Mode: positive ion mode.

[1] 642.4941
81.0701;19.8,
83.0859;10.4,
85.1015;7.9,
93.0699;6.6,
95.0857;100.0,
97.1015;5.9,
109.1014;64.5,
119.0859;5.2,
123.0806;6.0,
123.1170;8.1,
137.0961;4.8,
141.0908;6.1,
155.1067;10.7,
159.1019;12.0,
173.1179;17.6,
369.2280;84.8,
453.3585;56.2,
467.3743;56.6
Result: Ion C36H68NO8+, likely [M+NH4]+ of C36H64O8; structure open. Likely class: Glycerolipids. Estimated probability 0.79. Eluted at 741 s.
Assigned peaks: 81.0701 C6H9+ | 83.0859 C6H11+ | 85.1015 C6H13+ | 93.0699 C7H9+ | 95.0857 C7H11+ | 97.1015 C7H13+ | 109.1014 C8H13+ | 119.0859 C9H11+ | 123.0806 C8H11O+ | 123.1170 C9H15+ | 137.0961 C9H13O+ | 141.0908 C8H13O2+ | 155.1067 C9H15O2+ | 159.1019 C8H15O3+ | 173.1179 C9H17O3+ | 369.2280 C20H33O6+ | 453.3585 C27H49O5+ | 467.3743 C28H51O5+

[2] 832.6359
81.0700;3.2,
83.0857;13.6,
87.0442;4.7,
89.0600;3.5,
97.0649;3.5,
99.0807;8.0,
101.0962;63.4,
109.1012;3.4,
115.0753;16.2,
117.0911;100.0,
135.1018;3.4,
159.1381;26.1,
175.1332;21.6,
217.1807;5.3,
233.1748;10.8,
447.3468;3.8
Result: Ion C42H90NO14+, likely [M+NH4]+ of C42H86O14; structure open. Likely class: Organooxygen compounds. Estimated probability 0.84. Eluted at 668 s.
Chance of each structure for C42H86O14 [M+NH4]+: CC(O)COC(C)COC(C)COC(C)COC(C)COC(C)COC(C)COC(C)COC(C)COC(C)COC(C)COC(C)COC(C)COC(C)C (in silico) 13% | CCCOOCC(C)OCC(C)OCC(C)OCC(C)OCC(C)OCC(C)OCC(C)OCC(C)OCC(C)OCC(C)OCC(C)OCC(C)OCCC 7% | something else 80%
Assigned peaks: 83.0857 C6H11+ | 87.0442 C4H7O2+ | 99.0807 C6H11O+ | 101.0962 C6H13O+ | 115.0753 C6H11O2+ | 117.0911 C6H13O2+ | 159.1381 C9H19O2+ | 175.1332 C9H19O3+ | 217.1807 C12H25O3+ | 233.1748 C12H25O4+

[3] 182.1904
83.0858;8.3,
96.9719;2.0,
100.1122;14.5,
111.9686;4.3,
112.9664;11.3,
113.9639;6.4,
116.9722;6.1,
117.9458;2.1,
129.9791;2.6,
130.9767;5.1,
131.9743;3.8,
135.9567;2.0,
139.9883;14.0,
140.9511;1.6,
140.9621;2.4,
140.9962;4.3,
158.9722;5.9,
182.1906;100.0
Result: Ion formula probably C12H24N+. Eluted at 797 s.

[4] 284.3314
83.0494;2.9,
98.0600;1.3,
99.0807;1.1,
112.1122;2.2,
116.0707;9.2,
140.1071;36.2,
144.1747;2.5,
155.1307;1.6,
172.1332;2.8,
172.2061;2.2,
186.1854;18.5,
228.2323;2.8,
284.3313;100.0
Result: Small ions: 172.2061 C11H26N+, 144.1747 C9H22N+, 83.0494 C5H7O+. No formula scored well. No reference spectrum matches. Eluted at 685 s.

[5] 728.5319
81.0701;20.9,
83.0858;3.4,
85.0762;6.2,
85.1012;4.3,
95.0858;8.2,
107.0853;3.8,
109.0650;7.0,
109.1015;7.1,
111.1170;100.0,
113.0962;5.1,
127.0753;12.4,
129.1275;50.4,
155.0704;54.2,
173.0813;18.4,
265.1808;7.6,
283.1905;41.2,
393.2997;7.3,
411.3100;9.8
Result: Ion formula probably C40H74NO10+. Estimated probability 0.51. Eluted at 711 s.
Assigned peaks: 81.0701 C6H9+ | 85.1012 C6H13+ | 95.0858 C7H11+ | 109.0650 C7H9O+ | 109.1015 C8H13+ | 111.1170 C8H15+ | 113.0962 C7H13O+ | 127.0753 C7H11O2+ | 129.1275 C8H17O+ | 155.0704 C8H11O3+ | 173.0813 C8H13O4+ | 265.1808 C16H25O3+ | 283.1905 C16H27O4+ | 393.2997 C24H41O4+ | 411.3100 C24H43O5+

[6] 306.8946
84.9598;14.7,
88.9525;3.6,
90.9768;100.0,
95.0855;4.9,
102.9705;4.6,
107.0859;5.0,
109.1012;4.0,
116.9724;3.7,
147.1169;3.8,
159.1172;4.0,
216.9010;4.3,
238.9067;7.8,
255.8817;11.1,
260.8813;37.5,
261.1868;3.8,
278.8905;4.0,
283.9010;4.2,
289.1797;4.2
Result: Likely inorganic or metal-containing ion. Estimated probability 0.80. Eluted at 788 s.

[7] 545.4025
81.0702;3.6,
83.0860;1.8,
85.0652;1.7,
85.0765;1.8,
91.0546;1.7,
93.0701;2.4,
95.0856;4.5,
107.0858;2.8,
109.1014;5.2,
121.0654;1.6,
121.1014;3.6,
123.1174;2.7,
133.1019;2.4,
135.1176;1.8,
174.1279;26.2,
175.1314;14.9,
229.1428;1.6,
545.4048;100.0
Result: Ion formula C28H58NaO8+; adduct and structure open. This ion alone may not settle the call. Eluted at 673 s.

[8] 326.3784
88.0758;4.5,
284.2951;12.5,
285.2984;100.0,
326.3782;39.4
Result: Ion formula probably C22H48N+. Much of the strong signal is not assigned to this ion. Eluted at 707 s.

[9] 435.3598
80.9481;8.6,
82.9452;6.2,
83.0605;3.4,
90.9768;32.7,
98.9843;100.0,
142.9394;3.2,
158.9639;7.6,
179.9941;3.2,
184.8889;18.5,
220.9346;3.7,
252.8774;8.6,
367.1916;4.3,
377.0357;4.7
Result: Ion C24H52O4P+, likely [M+H]+ of C24H51O4P; structure open. Likely class: Organic phosphoric acids and derivatives. Estimated probability 0.78. Eluted at 785 s.
Chance of each structure for C24H51O4P [M+H]+: Tris(2-ethylhexyl)phosphate, CCCCC(CC)COP(=O)(OCC(CC)CCCC)OCC(CC)CCCC 43% | didodecyl hydrogen phosphate, CCCCCCCCCCCCOP(=O)(O)OCCCCCCCCCCCC 3% | something else 54%
Assigned peaks: 98.9843 H4O4P+

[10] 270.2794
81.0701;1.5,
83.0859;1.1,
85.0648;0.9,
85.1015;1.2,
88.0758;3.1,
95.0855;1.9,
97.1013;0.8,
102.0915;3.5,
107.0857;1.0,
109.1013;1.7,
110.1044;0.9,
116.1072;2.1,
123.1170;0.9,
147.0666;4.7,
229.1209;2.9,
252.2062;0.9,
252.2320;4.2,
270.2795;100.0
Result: Ion C17H36NO+, likely [M+H]+ of C17H35NO; structure open. Estimated probability 0.93. Eluted at 687 s.
Assigned peaks: 81.0701 C6H9+ | 83.0859 C6H11+ | 85.0648 C5H9O+ | 85.1015 C6H13+ | 88.0758 C4H10NO+ | 95.0855 C7H11+ | 97.1013 C7H13+ | 102.0915 C5H12NO+ | 107.0857 C8H11+ | 109.1013 C8H13+ | 116.1072 C6H14NO+ | 123.1170 C9H15+ | 270.2795 C17H36NO+ (precursor)

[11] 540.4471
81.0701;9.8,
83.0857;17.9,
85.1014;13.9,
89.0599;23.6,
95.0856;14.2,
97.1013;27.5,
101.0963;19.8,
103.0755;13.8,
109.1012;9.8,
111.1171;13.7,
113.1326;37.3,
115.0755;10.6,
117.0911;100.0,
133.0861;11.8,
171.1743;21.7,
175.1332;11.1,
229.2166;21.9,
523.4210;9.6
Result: Ion C28H62NO8+, likely [M+NH4]+ of C28H58O8; structure open. Likely class: Organooxygen compounds. A better scan would help confirm this. Estimated probability 0.87. Eluted at 670 s.
Assigned peaks: 81.0701 C6H9+ | 83.0857 C6H11+ | 85.1014 C6H13+ | 95.0856 C7H11+ | 97.1013 C7H13+ | 101.0963 C6H13O+ | 103.0755 C5H11O2+ | 109.1012 C8H13+ | 111.1171 C8H15+ | 113.1326 C8H17+ | 115.0755 C6H11O2+ | 117.0911 C6H13O2+ | 171.1743 C11H23O+ | 175.1332 C9H19O3+ | 229.2166 C14H29O2+ | 523.4210 C28H59O8+ (NH3 lost)

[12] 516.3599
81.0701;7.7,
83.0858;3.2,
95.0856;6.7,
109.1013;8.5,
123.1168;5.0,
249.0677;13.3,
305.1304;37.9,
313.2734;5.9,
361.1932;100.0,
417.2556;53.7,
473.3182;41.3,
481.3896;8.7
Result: Small ions: 109.1013 C8H13+, 95.0856 C7H11+, 81.0701 C6H9+. Formula candidates: C31H51NO3P+ 0.10. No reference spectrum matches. Eluted at 715 s.

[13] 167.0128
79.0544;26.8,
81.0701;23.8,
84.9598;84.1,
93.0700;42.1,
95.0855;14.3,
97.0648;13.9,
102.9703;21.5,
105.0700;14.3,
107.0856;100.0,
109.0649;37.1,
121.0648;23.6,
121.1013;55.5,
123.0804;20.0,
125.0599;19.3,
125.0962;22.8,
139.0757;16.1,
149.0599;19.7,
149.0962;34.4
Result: Likely inorganic or metal-containing ion. A better scan would help confirm this. Estimated probability 0.78. Eluted at 900 s.

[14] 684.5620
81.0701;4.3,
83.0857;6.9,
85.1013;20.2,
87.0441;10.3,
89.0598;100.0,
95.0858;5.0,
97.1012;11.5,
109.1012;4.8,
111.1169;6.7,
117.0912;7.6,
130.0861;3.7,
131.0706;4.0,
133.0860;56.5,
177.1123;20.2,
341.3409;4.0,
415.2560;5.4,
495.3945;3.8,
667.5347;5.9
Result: Likely CCCCCCCCCCCCCCCCCCOCCOCCOCCOCCOCCOCCOCCOCCOCCO or a close isomer (C36H74O10, [M+NH4]+). Likely class: Organooxygen compounds. Estimated probability 0.71. Eluted at 756 s.
Chance of each structure for C36H74O10 [M+NH4]+: CCCCCCCCCCCCCCCCCCOCCOCCOCCOCCOCCOCCOCCOCCOCCO 71% | something else 29%
Assigned peaks: 81.0701 C6H9+ | 83.0857 C6H11+ | 85.1013 C6H13+ | 87.0441 C4H7O2+ | 95.0858 C7H11+ | 97.1012 C7H13+ | 109.1012 C8H13+ | 111.1169 C8H15+ | 117.0912 C6H13O2+ | 131.0706 C6H11O3+ | 667.5347 C36H75O10+ (NH3 lost)

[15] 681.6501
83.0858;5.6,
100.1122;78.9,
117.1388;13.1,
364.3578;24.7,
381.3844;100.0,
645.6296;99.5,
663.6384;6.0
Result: [M+H]+ of C42H84N2O4; a weak lead is CCCCCCC(O)CCCCCCCCCCC(=O)NCCCCCCNC(=O)CCCCCCCCCCC(O)CCCCCC or something close to it. Likely class: Fatty Acyls. Estimated probability 0.59. Eluted at 762 s.
Chance of each structure for C42H84N2O4 [M+H]+: CCCCCCC(O)CCCCCCCCCCC(=O)NCCCCCCNC(=O)CCCCCCCCCCC(O)CCCCCC 59% | something else 41%
Assigned peaks: 83.0858 C6H11+ | 100.1122 C6H14N+ | 117.1388 C6H17N2+ | 364.3578 C24H46NO+ | 381.3844 C24H49N2O+ | 645.6296 C42H81N2O2+ (2 H2O lost) | 663.6384 C42H83N2O3+ (H2O lost)

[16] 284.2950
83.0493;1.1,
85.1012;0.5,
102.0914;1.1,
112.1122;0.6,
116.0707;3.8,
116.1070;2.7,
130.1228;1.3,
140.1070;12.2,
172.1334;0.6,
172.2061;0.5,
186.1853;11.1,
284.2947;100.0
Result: Ion C18H38NO+, likely [M+H]+ of C18H37NO; structure open. Eluted at 689 s.

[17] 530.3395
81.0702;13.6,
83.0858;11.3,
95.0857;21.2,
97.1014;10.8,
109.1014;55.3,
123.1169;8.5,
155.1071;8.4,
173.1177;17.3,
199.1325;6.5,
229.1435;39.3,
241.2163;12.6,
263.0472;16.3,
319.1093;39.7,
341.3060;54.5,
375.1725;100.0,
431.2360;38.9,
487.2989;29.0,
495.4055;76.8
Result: Small ions: 173.1177 C9H17O3+, 155.1071 C9H15O2+, 123.1169 C9H15+, 109.1014 C8H13+, 97.1014 C7H13+, 95.0857 C7H11+, 83.0858 C6H11+, 81.0702 C6H9+. No formula scored well. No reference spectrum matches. Eluted at 739 s.

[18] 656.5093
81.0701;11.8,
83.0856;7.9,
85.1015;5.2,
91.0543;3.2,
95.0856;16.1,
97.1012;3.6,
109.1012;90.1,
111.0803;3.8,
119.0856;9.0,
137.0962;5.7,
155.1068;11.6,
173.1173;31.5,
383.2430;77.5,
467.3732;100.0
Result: Ion formula probably C37H70NO8+. Eluted at 753 s.
Assigned peaks: 81.0701 C6H9+ | 83.0856 C6H11+ | 85.1015 C6H13+ | 95.0856 C7H11+ | 109.1012 C8H13+ | 119.0856 C9H11+ | 137.0962 C9H13O+ | 155.1068 C9H15O2+ | 173.1173 C9H17O3+ | 383.2430 C21H35O6+ | 467.3732 C28H51O5+

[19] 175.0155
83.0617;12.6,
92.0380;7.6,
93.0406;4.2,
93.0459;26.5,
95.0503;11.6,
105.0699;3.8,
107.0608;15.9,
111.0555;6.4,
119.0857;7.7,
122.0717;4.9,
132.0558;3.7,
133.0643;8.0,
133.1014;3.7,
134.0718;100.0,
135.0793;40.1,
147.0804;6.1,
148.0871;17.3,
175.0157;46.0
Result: Ion formula probably C6H8O4P+. Much of the strong signal is not assigned to this ion. Eluted at 696 s.

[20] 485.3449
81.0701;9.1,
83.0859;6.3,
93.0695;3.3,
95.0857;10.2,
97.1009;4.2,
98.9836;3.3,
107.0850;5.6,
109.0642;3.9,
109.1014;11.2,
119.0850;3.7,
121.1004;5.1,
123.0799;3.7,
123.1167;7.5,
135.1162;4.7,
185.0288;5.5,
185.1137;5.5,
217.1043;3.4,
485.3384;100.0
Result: Small ions: 123.1167 C9H15+, 109.1014 C8H13+, 97.1009 C7H13+, 95.0857 C7H11+, 93.0695 C7H9+, 83.0859 C6H11+, 81.0701 C6H9+. No formula scored well. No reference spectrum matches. Eluted at 688 s.

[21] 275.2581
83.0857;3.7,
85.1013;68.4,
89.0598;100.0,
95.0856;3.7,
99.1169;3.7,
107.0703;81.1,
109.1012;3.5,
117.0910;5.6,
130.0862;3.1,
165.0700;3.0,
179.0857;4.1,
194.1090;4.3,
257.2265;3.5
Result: Likely 2-(2-dodecoxyethoxy)ethanol, CCCCCCCCCCCCOCCOCCO or a close isomer (C16H34O3, [M+H]+). Likely class: Organooxygen compounds. Estimated probability 0.74. Eluted at 656 s.
Chance of each structure for C16H34O3 [M+H]+: 2-(2-dodecoxyethoxy)ethanol, CCCCCCCCCCCCOCCOCCO 74% | something else 26%
Assigned peaks: 85.1013 C6H13+ | 107.0703 C4H11O3+ | 117.0910 C6H13O2+

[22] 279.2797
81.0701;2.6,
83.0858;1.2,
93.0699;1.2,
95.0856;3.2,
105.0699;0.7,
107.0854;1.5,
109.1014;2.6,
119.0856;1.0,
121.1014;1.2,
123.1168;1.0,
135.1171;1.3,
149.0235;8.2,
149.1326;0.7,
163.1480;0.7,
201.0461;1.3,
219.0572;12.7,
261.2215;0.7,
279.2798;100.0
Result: Small ions: 163.1480 C12H19+, 149.1326 C11H17+, 135.1171 C10H15+, 123.1168 C9H15+, 121.1014 C9H13+, 109.1014 C8H13+, 107.0854 C8H11+, 95.0856 C7H11+, 93.0699 C7H9+, 83.0858 C6H11+, 81.0701 C6H9+. No formula scored well. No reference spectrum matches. Eluted at 707 s.

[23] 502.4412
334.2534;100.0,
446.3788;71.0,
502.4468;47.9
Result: Losses from the precursor: C4H8 to 446.3788. Formula candidates: C36H56N+ 0.89. Under C36H56N+: fragments: 446.3788 C32H48N+, 334.2534 C24H32N+. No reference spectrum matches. Eluted at 774 s.

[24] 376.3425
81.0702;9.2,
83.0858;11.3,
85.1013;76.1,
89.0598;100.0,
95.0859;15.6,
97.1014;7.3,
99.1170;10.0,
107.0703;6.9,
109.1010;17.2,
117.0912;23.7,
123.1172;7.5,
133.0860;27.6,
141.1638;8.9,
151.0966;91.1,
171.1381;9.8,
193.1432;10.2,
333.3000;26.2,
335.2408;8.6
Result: Ion formula probably C21H46NO4+. Estimated probability 0.82. Eluted at 669 s.
Assigned peaks: 81.0702 C6H9+ | 83.0858 C6H11+ | 85.1013 C6H13+ | 95.0859 C7H11+ | 97.1014 C7H13+ | 99.1170 C7H15+ | 107.0703 C4H11O3+ | 109.1010 C8H13+ | 117.0912 C6H13O2+ | 123.1172 C9H15+ | 141.1638 C10H21+ | 151.0966 C6H15O4+ | 171.1381 C10H19O2+ | 193.1432 C9H21O4+ | 333.3000 C19H41O4+ (C2H5N lost)

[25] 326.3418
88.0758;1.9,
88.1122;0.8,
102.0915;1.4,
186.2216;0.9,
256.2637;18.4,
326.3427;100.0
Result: Ion C21H44NO+, likely [M+H]+ of C21H43NO; structure open. Likely class: Fatty Acyls. Estimated probability 0.98. Eluted at 721 s.
Chance of each structure for C21H43NO [M+H]+: amylamine-C16:0, CCCCCCCCCCCCCCCC(=O)NCCCCC 16% | N-(3-methylbutyl)hexadecanamide, CCCCCCCCCCCCCCCC(=O)NCCC(C)C 10% | CCCCCCCCCCCCCCCC(=O)NCC(C)CC (in silico) 6% | something else 68%
Assigned peaks: 88.0758 C4H10NO+ | 88.1122 C5H14N+ | 102.0915 C5H12NO+ | 186.2216 C12H28N+ | 256.2637 C16H34NO+ (C5H10 lost) | 326.3427 C21H44NO+ (precursor)

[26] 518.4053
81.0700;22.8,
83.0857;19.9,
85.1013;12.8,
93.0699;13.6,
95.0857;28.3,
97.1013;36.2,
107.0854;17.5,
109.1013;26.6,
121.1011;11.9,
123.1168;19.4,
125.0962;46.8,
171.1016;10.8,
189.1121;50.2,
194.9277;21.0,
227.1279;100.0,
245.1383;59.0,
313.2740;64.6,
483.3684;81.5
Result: Ion formula probably C28H56NO7+. Eluted at 686 s.
Assigned peaks: 81.0700 C6H9+ | 83.0857 C6H11+ | 85.1013 C6H13+ | 93.0699 C7H9+ | 95.0857 C7H11+ | 97.1013 C7H13+ | 107.0854 C8H11+ | 109.1013 C8H13+ | 121.1011 C9H13+ | 123.1168 C9H15+ | 125.0962 C8H13O+ | 171.1016 C9H15O3+ | 189.1121 C9H17O4+ | 227.1279 C12H19O4+ | 245.1383 C12H21O5+ | 313.2740 C19H37O3+ | 483.3684 C28H51O6+ (H2O + NH3 lost)

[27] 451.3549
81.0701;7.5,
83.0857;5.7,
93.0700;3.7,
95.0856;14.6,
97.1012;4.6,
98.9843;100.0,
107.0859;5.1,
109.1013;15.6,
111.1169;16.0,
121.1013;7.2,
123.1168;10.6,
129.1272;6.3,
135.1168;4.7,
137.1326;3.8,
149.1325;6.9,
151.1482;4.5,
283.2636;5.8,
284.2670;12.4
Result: Ion C24H52O5P+, likely [M+H]+ of C24H51O5P; structure open. Likely class: Organic phosphoric acids and derivatives. Estimated probability 0.78. Eluted at 690 s.
Assigned peaks: 81.0701 C6H9+ | 83.0857 C6H11+ | 95.0856 C7H11+ | 97.1012 C7H13+ | 98.9843 H4O4P+ | 107.0859 C8H11+ | 109.1013 C8H13+ | 111.1169 C8H15+ | 121.1013 C9H13+ | 123.1168 C9H15+ | 129.1272 C8H17O+ | 135.1168 C10H15+ | 149.1325 C11H17+ | 151.1482 C11H19+ | 283.2636 C18H35O2+

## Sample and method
Source given for the study: environmental samples
Mass spectrometer: Q Exactive
Material: aerosol filter extract
Title: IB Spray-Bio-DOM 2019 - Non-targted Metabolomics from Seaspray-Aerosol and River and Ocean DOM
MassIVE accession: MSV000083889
